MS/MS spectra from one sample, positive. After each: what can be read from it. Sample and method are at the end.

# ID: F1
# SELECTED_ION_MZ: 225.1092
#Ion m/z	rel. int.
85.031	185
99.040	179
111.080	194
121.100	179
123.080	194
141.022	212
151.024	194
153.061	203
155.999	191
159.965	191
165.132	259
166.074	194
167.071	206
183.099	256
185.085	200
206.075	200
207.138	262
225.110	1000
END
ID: Ion formula probably C10H18NaO4+. This scan alone may not settle the call. Some main peaks are unassigned, so the spectrum may be mixed. RT 100 s.

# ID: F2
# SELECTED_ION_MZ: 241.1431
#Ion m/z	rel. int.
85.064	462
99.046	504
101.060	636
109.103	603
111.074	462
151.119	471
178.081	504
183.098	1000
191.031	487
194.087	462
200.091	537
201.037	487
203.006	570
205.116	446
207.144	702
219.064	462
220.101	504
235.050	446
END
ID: Ion formula probably C13H21O4+. This scan alone may not settle the call. Some main peaks are unassigned, so the spectrum may be mixed. RT 98 s.

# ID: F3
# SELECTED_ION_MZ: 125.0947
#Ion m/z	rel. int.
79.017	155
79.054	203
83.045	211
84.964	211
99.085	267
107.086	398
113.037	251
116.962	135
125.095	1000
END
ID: Ion formula probably C6H14NaO+. This scan alone may not settle the call. RT 98 s.

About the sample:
Listed for the study as a whole: Homo sapiens, environmental samples
MS platform: maXis
Preparation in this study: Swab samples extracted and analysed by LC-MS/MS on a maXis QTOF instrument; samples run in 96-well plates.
Material: house floor surface
Data set: Amazon skin and environmental samples
